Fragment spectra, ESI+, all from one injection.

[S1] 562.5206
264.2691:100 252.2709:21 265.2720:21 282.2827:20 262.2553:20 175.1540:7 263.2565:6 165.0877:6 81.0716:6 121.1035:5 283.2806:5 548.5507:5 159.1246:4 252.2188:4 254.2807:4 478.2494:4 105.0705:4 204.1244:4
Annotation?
Lipid Cer 36:3;O2 (C36H67NO3, [M+H]+); chains and positions are not fixed. A better scan would help confirm this. tR 6.6 min.
Peak formulas, by exact mass: 264.2691 C18H34N+

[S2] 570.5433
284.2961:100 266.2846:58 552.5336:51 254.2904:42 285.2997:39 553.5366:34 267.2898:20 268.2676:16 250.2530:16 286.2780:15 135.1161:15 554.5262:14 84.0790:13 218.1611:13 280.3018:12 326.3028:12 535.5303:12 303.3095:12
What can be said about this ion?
Likely the lipid Cer 35:0;O3 (C35H71NO4, [M+H]+). tR 6.7 min.

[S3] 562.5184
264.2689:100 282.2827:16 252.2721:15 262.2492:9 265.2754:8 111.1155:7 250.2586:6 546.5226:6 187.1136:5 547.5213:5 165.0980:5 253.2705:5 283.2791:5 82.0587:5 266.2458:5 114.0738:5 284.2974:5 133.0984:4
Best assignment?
C36H68NO3+; most likely C36H67NO3 as [M+H]+. No structure assigned. A better scan would help confirm this. tR 6.7 min.
Peak formulas, by exact mass: 264.2689 C18H34N+

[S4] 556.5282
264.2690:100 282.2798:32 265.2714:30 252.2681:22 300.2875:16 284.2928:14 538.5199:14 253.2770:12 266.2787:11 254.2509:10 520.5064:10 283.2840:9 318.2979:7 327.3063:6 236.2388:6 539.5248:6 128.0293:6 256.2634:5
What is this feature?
A weak lead: Cer 34:0;O3, C34H69NO4, [M+H]+. A better scan would help confirm this. tR 6.8 min.
Peak formulas, by exact mass: 236.2388 C16H30N+ | 252.2681 C17H34N+ | 256.2634 C16H34NO+ | 264.2690 C18H34N+ | 282.2798 C18H36NO+ | 538.5199 C34H68NO3+

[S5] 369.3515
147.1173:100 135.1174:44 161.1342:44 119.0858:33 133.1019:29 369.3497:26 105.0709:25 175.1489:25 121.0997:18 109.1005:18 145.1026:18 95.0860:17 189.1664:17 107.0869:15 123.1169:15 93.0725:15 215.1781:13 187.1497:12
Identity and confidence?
Tentatively 5beta-cholestane-3alpha,7alpha-diol, CC(C)CCCC(C)C1CCC2C3C(O)CC4CC(O)CCC4(C)C3CCC12C or a related isomer (C27H48O2, [M+H-2H2O]+). tR 6.8 min.
Possible structures for C27H48O2 [M+H-2H2O]+ (probability): 5-beta-cholestan-3-beta,6-beta-diol, CC(C)CCCC(C)C1CCC2C3CC(O)C4CC(O)CCC4(C)C3CCC12C (0.13) | CC(C)CCCC(C)C1CCC2C3CCC4CC(O)CC(O)C4(C)C3CCC12C (0.06) | 5beta-cholestane-3alpha,7alpha-diol, CC(C)CCCC(C)C1CCC2C3C(O)CC4CC(O)CCC4(C)C3CCC12C (0.05) | 5alpha-Hydroxycholesterol, CC(C)CCCC(C)C1CCC2C3CCC4(O)CC(O)CCC4(C)C3CCC12C (0.05) | other (0.71)
Peak formulas, by exact mass: 95.0860 C7H11+ | 105.0709 C8H9+ | 109.1005 C8H13+ | 119.0858 C9H11+ | 123.1169 C9H15+ | 133.1019 C10H13+ | 135.1174 C10H15+ | 147.1173 C11H15+ | 175.1489 C13H19+ | 187.1497 C14H19+ | 369.3497 precursor

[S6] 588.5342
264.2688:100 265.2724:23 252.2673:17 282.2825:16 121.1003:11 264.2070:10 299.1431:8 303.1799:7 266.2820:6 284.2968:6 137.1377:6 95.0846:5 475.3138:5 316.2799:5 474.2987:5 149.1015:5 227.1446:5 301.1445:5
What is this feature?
C38H70NO3+; most likely C38H69NO3 as [M+H]+. No structure assigned. Class: Sphingolipids. tR 7.0 min.
Peak formulas, by exact mass: 227.1446 C16H19O+ | 264.2688 C18H34N+ | 284.2968 C18H38NO+

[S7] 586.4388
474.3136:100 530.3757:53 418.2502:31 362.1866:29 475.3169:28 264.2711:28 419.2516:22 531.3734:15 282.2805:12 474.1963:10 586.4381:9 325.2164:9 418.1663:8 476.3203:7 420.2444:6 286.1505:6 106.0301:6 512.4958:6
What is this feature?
C36H61NO3P+; most likely C36H60NO3P as [M+H]+. No structure assigned. A better scan would help confirm this. tR 7.2 min.
Possible structures for C36H60NO3P [M+H]+ (probability): CCCCN(CCCC)P(=O)(Oc1ccc(C(C)(C)C)cc1C(C)(C)C)Oc1ccc(C(C)(C)C)cc1C(C)(C)C (in silico) (0.09) | CC(C)(C)c1cc(C(C)(C)C)c(OP(N)(=O)Oc2c(C(C)(C)C)cc(C(C)(C)C)cc2C(C)(C)C)c(C(C)(C)C)c1 (in silico) (0.03) | other (0.88)
Peak formulas, by exact mass: 362.1866 C20H29NO3P+ | 418.2502 C24H37NO3P+ | 474.3136 C28H45NO3P+ | 530.3757 C32H53NO3P+ | 586.4381 precursor

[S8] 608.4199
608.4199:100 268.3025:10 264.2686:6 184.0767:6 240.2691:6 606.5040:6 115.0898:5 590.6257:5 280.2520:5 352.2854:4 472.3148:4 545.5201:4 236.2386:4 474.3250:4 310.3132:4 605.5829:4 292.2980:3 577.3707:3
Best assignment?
Tentative composition C36H60NNaO3P+. Another ion of the same compound would help confirm this. tR 7.2 min.

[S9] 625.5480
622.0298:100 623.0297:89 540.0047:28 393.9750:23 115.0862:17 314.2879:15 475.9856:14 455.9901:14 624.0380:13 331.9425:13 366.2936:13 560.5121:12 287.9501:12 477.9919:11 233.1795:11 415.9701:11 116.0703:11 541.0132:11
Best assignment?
Tentative composition C37H73N2O5+. A better scan would help confirm this. Some main peaks are unassigned, so the spectrum may be mixed. tR 7.3 min.

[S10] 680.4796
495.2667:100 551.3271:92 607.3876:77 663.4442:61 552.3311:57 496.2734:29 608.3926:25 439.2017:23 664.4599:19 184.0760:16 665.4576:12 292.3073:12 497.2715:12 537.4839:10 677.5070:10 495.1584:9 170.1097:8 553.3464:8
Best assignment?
[M+NH4]+ of C42H63O4P; best candidate, uncertain: Tris(2,4-di-tert-butylphenyl)phosphate, CC(C)(C)c1ccc(OP(=O)(Oc2ccc(C(C)(C)C)cc2C(C)(C)C)Oc2ccc(C(C)(C)C)cc2C(C)(C)C)c(C(C)(C)C)c1. tR 7.4 min.
Possible structures for C42H63O4P [M+NH4]+ (probability): Tris(2,4-di-tert-butylphenyl)phosphate, CC(C)(C)c1ccc(OP(=O)(Oc2ccc(C(C)(C)C)cc2C(C)(C)C)Oc2ccc(C(C)(C)C)cc2C(C)(C)C)c(C(C)(C)C)c1 (0.67) | other (0.33)
Peak formulas, by exact mass: 184.0760 C12H10NO+ | 439.2017 C26H32O4P+ | 495.2667 C30H40O4P+ | 496.2734 C30H41O4P+• | 551.3271 C34H48O4P+ | 553.3464 C34H50O4P+ | 664.4599 C42H65O4P+• | 665.4576 C41H64NO4P+•

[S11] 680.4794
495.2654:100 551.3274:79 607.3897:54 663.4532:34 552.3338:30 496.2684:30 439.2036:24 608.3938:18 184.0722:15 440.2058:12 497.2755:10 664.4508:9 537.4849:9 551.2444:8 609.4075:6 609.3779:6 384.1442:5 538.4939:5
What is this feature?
Tentative composition C42H67NO4P+. Class: Organic phosphoric acids and derivatives. tR 7.4 min.
Peak formulas, by exact mass: 439.2036 C26H32O4P+ | 495.2654 C30H40O4P+ | 551.3274 C34H48O4P+ | 607.3897 C38H56O4P+ | 609.4075 C38H58O4P+ | 663.4532 C42H64O4P+ | 664.4508 C41H63NO4P+

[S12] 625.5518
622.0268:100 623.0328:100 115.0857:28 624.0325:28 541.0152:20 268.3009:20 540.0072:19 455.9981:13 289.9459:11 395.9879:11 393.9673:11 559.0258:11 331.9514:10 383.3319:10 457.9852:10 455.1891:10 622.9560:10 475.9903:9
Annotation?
Ion formula C37H73N2O5+; adduct and structure open. Some main peaks are unassigned, so the spectrum may be mixed. tR 7.5 min.

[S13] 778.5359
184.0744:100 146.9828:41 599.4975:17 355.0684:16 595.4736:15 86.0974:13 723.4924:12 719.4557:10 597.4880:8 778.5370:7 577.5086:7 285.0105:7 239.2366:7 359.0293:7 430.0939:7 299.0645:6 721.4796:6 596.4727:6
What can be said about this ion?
C44H77NO8P+; most likely C44H76NO8P as [M+H]+. No structure assigned. Class: Glycerophospholipids. tR 7.5 min.
Peak formulas, by exact mass: 86.0974 C5H12N+ | 184.0744 C5H15NO4P+ | 239.2366 C16H31O+ | 721.4796 C41H70O8P+ | 778.5370 precursor

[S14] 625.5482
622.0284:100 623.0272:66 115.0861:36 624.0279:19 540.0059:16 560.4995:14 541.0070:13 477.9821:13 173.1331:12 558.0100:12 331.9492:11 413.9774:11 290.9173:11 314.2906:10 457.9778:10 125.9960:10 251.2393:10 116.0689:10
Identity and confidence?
Ion formula C37H73N2O5+; adduct and structure open. A better scan would help confirm this. Some main peaks are unassigned, so the spectrum may be mixed. tR 7.6 min.

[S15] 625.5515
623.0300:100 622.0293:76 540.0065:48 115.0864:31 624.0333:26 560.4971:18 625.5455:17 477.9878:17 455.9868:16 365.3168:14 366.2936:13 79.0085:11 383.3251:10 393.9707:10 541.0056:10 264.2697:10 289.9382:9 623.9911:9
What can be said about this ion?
Ion formula C37H73N2O5+; adduct and structure open. Some main peaks are unassigned, so the spectrum may be mixed. tR 7.6 min.

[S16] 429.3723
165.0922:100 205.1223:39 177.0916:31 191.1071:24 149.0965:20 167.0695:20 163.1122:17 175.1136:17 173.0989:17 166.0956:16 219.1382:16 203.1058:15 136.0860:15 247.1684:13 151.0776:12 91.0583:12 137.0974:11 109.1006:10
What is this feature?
Ion formula C29H49O2+; adduct and structure open. A better scan would help confirm this. tR 7.6 min.
Peak formulas, by exact mass: 109.1006 C8H13+ | 137.0974 C9H13O+ | 149.0965 C10H13O+ | 163.1122 C11H15O+ | 165.0922 C10H13O2+ | 177.0916 C11H13O2+ | 191.1071 C12H15O2+ | 203.1058 C13H15O2+ | 205.1223 C13H17O2+ | 219.1382 C14H19O2+ | 247.1684 C16H23O2+

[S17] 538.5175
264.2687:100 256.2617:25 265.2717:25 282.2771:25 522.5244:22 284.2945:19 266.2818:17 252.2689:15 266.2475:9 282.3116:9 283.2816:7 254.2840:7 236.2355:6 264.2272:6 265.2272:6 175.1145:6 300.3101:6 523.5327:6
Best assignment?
A weak lead: Cer 34:1;O2, C34H67NO3, [M+H]+. tR 7.8 min.
Peak formulas, by exact mass: 252.2689 C17H34N+ | 254.2840 C17H36N+ | 264.2687 C18H34N+ | 266.2475 C17H32NO+ | 284.2945 C18H38NO+

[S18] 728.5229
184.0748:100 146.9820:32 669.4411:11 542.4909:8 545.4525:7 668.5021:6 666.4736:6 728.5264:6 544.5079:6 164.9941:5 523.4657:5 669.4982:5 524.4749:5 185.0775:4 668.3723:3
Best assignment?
C40H75NO8P+; most likely C40H74NO8P as [M+H]+. No structure assigned. Class: Glycerophospholipids. tR 7.9 min.
Peak formulas, by exact mass: 164.9941 C4H6O5P+ | 184.0748 C5H15NO4P+ | 544.5079 C36H66NO2+ | 668.5021 C38H71NO6P+ | 728.5264 precursor

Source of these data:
Sample origin: Mus musculus
Acquired on: impact
Sample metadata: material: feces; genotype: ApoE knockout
Title: ApoE-Knockout Mice Hypoxia Antibiotics
MassIVE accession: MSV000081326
